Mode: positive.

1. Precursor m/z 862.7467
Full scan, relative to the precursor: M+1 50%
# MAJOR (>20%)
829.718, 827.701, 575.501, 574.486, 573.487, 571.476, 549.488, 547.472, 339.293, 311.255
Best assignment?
Ion formula probably C53H100NO7+. Likely class: Glycerolipids. Eluted at 6.5 min. Energy setting: 20.
Peaks:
  m/z 339.293 C24H37N+•
  m/z 547.472 C35H63O4+
  m/z 549.488 C35H65O4+
  m/z 573.487 C37H65O4+
  m/z 574.486 C36H64NO4+
  m/z 575.501 C37H67O4+
  m/z 829.718 C52H95NO6+•

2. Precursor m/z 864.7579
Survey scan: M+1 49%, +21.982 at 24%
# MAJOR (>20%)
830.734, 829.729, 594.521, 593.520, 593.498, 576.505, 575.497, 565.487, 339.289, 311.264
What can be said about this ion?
Ion formula probably C53H102NO7+. This scan alone may not settle the call. Eluted at 6.6 min. Energy setting: 20.

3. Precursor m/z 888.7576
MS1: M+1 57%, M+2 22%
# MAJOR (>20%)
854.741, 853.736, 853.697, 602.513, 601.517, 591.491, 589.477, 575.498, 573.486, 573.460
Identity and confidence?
Ion formula probably C55H102NO7+. This scan alone may not settle the call. Eluted at 6.6 min. Energy setting: 20.
Peaks:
  m/z 573.486 C37H65O4+
  m/z 601.517 C39H69O4+
  m/z 602.513 C38H68NO4+
  m/z 854.741 C55H98O6+•

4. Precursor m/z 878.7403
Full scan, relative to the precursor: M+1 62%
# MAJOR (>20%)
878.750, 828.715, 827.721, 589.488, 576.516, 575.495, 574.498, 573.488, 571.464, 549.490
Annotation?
Ion formula probably C53H100NO8+. Eluted at 6.5 min. Energy setting: 20.
Peaks:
  m/z 549.490 C35H65O4+
  m/z 573.488 C37H65O4+
  m/z 574.498 C37H66O4+•
  m/z 576.516 C33H70NO6+
  m/z 878.750 precursor

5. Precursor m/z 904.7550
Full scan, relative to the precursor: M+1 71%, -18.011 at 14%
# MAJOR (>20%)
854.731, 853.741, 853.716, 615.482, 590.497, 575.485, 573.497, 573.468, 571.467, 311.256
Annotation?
Ion formula probably C55H102NO8+. This scan alone may not settle the call. Eluted at 6.6 min. Energy setting: 20.
Peaks:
  m/z 311.256 C19H35O3+
  m/z 575.485 C33H67O7+
  m/z 590.497 C33H68NO7+
  m/z 615.482 C35H67O8+
  m/z 853.716 C54H95NO6+•

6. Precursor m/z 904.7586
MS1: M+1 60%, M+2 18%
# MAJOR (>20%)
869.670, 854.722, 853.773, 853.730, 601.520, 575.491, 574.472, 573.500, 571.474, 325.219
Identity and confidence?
Ion formula probably C55H102NO8+. This scan alone may not settle the call. Eluted at 6.6 min. Energy setting: 20.

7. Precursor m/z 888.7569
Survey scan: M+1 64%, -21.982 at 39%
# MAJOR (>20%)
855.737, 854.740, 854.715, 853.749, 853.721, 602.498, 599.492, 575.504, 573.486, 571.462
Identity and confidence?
Ion formula probably C55H102NO7+. This scan alone may not settle the call. Eluted at 6.6 min. Energy setting: 20.
Peaks:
  m/z 571.462 C36H61NO4+•
  m/z 573.486 C37H65O4+
  m/z 575.504 C37H67O4+
  m/z 602.498 C34H68NO7+
  m/z 853.749 C55H99NO5+•
  m/z 854.740 C55H98O6+•

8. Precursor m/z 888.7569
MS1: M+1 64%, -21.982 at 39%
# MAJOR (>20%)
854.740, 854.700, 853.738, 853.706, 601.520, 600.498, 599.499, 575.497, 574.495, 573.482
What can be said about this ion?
Ion formula probably C55H102NO7+. This scan alone may not settle the call. Eluted at 6.6 min. Energy setting: 20.

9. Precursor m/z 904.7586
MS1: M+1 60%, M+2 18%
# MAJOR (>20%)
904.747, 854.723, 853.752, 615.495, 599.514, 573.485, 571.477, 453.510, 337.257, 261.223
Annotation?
Ion formula probably C55H102NO8+. Eluted at 6.6 min. Energy setting: 20.
Peaks:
  m/z 261.223 C18H29O+
  m/z 337.257 C17H37O6+
  m/z 573.485 C37H65O4+
  m/z 615.495 C39H67O5+
  m/z 854.723 C54H96NO6+

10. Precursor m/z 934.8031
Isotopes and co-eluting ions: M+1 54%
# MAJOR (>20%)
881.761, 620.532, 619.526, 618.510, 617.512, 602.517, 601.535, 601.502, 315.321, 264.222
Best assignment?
Ion formula probably C57H108NO8+. Likely class: Glycerolipids. Eluted at 6.5 min. Energy setting: 20.
Peaks:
  m/z 601.502 C35H69O7+
  m/z 602.517 C38H68NO4+
  m/z 617.512 C39H69O5+
  m/z 618.510 C38H68NO5+
  m/z 619.526 C39H71O5+
  m/z 881.761 C57H101O6+

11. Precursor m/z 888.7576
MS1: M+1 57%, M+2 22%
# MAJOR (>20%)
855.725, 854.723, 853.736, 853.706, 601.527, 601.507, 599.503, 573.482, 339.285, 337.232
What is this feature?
Ion formula probably C55H102NO7+. This scan alone may not settle the call. Eluted at 6.5 min. Energy setting: 20.

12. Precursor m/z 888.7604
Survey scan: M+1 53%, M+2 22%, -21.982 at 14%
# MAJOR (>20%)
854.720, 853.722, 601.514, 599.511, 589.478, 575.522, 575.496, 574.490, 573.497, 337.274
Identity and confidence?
Ion formula probably C55H102NO7+. Eluted at 6.6 min. Energy setting: 20.
Peaks:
  m/z 337.274 C21H37O3+
  m/z 575.522 C34H71O6+
  m/z 853.722 C55H97O6+
  m/z 854.720 C54H96NO6+

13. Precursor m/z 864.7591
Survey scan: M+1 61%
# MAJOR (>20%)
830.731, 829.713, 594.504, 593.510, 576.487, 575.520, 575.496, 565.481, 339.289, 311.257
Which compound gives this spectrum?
Ion formula probably C53H102NO7+. This scan alone may not settle the call. Eluted at 6.6 min. Energy setting: 20.

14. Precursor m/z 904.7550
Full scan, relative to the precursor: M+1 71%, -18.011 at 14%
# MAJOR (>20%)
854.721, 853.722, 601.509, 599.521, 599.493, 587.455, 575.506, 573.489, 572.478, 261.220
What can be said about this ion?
Ion formula probably C55H102NO8+. This scan alone may not settle the call. Eluted at 6.6 min. Energy setting: 20.
Peaks:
  m/z 261.220 C18H29O+
  m/z 572.478 C37H64O4+•
  m/z 573.489 C37H65O4+
  m/z 575.506 C37H67O4+
  m/z 599.493 C38H65NO4+•
  m/z 599.521 C36H71O6+
  m/z 601.509 C38H67NO4+•
  m/z 854.721 C54H96NO6+

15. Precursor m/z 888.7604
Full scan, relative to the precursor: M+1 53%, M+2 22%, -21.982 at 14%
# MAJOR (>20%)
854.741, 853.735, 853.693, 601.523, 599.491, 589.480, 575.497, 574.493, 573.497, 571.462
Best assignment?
Ion formula probably C55H102NO7+. Eluted at 6.6 min. Energy setting: 20.
Peaks:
  m/z 571.462 C36H61NO4+•
  m/z 574.493 C37H66O4+•
  m/z 589.480 C37H65O5+
  m/z 601.523 C39H69O4+
  m/z 854.741 C55H98O6+•

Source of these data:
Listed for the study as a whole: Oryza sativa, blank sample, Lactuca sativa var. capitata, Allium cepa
Instrument: Waters Xevo G2 Q-Tof
This injection: organism: Persea americana; tissue: fruit storage parenchyma(fruit flesh)
Dataset: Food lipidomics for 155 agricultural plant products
